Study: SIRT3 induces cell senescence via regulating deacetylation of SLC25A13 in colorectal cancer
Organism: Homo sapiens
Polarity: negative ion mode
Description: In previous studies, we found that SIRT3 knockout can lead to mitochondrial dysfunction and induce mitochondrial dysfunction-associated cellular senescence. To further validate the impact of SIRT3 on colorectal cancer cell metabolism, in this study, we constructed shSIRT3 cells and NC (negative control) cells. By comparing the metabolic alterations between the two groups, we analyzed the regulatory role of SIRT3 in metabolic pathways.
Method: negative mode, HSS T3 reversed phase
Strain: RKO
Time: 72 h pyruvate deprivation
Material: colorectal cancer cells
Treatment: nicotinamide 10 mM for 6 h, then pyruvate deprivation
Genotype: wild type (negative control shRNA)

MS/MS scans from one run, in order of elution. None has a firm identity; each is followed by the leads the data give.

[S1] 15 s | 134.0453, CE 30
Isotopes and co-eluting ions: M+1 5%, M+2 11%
92.0235  13; 107.0344  16 = C3H7O4- (HCN lost); 134.0453  100 = C4H8NO4- (precursor)
Identity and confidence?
The ion is C4H8NO4-. This scan alone may not settle the call. (p = 0.91)

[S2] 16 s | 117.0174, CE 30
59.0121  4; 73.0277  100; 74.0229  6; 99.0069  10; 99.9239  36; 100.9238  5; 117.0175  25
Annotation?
Likely inorganic or metal-containing ion. This scan alone may not settle the call. (p = 0.78) The spectrum may be mixed.

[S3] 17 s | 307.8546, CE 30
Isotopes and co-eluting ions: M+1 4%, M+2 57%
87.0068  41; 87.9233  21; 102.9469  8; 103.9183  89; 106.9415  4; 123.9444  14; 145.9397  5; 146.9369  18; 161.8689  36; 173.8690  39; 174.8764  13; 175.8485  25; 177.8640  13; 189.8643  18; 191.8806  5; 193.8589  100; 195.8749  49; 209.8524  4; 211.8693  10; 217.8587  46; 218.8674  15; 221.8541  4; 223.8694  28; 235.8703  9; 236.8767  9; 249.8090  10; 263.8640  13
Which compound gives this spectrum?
Likely inorganic or metal-containing ion. (p = 0.80)

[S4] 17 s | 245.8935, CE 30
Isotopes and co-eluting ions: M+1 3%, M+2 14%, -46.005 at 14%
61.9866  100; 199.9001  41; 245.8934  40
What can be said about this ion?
Likely inorganic or metal-containing ion. This scan alone may not settle the call. (p = 0.78)

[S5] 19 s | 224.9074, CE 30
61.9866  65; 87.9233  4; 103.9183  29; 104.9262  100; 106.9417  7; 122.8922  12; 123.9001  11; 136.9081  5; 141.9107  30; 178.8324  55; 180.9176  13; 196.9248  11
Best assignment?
Likely inorganic or metal-containing ion. (p = 0.80) The spectrum may be mixed.

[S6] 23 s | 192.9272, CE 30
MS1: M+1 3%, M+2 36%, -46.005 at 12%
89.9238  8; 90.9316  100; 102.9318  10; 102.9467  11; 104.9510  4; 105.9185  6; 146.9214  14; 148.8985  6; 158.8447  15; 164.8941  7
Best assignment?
Likely inorganic or metal-containing ion. (p = 0.80)

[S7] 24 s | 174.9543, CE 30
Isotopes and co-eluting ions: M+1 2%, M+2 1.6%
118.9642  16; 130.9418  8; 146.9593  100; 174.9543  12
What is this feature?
Reads as calcium adduct ion (CaC3H3O6-). (p = 0.89)

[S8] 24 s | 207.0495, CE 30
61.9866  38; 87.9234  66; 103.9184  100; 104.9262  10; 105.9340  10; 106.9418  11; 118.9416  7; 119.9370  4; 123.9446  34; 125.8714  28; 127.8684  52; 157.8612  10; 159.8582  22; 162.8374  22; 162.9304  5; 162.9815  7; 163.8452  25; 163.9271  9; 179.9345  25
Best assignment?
Likely inorganic or metal-containing ion. (p = 0.80) The spectrum may be mixed.

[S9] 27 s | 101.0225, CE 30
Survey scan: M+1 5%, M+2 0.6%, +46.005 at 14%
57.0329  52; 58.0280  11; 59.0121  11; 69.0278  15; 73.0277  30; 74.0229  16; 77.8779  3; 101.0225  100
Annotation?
Mass differences fit CO to 73.0277, C2H2O to 59.0121, CO2 to 57.0329. No confident formula. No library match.

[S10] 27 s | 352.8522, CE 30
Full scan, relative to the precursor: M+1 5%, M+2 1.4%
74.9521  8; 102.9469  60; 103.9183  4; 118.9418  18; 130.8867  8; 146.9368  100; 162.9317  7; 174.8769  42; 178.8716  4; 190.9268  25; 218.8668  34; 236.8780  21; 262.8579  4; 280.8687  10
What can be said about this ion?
Likely inorganic or metal-containing ion. (p = 0.80)

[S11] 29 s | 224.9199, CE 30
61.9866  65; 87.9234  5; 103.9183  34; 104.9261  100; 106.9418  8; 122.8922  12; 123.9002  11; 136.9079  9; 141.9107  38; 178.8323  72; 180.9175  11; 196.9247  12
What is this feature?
Likely inorganic or metal-containing ion. (p = 0.80) The spectrum may be mixed.

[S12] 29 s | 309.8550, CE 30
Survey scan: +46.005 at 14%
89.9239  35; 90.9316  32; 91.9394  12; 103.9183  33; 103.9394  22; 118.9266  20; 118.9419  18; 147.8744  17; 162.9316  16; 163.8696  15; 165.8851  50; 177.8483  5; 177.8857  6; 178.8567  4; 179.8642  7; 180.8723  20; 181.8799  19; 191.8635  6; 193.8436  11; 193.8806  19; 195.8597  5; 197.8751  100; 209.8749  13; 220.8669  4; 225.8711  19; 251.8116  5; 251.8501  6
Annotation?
Likely inorganic or metal-containing ion. (p = 0.80)

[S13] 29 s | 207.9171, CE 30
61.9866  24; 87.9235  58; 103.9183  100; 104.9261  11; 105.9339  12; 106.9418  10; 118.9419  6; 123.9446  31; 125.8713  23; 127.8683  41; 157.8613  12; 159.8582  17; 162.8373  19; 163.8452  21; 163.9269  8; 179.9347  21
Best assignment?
Likely inorganic or metal-containing ion. This scan alone may not settle the call. (p = 0.78) The spectrum may be mixed.

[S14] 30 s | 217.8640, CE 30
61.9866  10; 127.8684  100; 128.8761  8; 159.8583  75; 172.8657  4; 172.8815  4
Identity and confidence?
Likely inorganic or metal-containing ion. (p = 0.80)

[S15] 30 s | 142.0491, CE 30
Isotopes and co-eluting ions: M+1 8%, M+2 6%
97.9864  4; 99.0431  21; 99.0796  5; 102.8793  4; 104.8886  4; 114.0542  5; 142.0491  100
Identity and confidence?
Mass differences fit CO to 114.0542, HNCO to 99.0431. No confident formula. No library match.
